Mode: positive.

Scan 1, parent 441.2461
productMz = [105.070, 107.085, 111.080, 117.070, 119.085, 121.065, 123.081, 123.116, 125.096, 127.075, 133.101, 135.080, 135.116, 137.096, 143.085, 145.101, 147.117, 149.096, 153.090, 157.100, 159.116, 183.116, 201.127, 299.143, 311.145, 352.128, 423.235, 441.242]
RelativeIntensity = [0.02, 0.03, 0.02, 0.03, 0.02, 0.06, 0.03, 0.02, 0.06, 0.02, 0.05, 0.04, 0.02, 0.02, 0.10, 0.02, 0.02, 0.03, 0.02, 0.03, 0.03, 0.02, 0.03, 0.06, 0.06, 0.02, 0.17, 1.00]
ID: By mass alone: 159.116 C12H15+, 157.100 C12H13+, 147.117 C11H15+, 145.101 C11H13+, 143.085 C11H11+, 137.096 C9H13O+, 135.116 C10H15+, 135.080 C9H11O+, 133.101 C10H13+, 127.075 C7H11O2+, 123.116 C9H15+, 123.081 C8H11O+, 121.065 C8H9O+, 119.085 C9H11+, 117.070 C9H9+, 111.080 C7H11O+, 107.085 C8H11+, 105.070 C8H9+. Formula: undetermined. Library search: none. Retention time: 3.9 min.

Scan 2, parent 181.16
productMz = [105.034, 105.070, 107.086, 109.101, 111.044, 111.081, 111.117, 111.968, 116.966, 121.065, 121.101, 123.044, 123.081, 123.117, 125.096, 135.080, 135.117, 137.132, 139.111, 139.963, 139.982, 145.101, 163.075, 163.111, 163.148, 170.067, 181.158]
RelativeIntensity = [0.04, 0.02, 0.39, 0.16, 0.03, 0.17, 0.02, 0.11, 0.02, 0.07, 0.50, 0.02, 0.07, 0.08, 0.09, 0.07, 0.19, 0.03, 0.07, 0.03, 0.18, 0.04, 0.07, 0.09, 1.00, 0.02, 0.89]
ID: By mass alone: 163.148 C12H19+, 139.111 C9H15O+, 135.117 C10H15+, 125.096 C8H13O+, 123.117 C9H15+, 123.081 C8H11O+, 111.081 C7H11O+, 109.101 C8H13+, 107.086 C8H11+. Formula: undetermined. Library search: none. Retention time: 3.9 min.

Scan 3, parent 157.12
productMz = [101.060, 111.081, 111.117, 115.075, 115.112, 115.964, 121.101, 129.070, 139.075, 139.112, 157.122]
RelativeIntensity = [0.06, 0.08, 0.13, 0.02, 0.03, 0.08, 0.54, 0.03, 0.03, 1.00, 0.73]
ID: By mass alone: 111.081 C7H11O+. Formula: undetermined. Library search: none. Retention time: 3.9 min.

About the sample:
The study covers: Homo sapiens, Felis catus
Mass spectrometer: qExactive
Sample metadata: method: C18 reversed phase, positive mode, QExactive, data-dependent MS/MS; extract: 70% methanol swab extract
Project: Fermentation Festival Samples GNPS
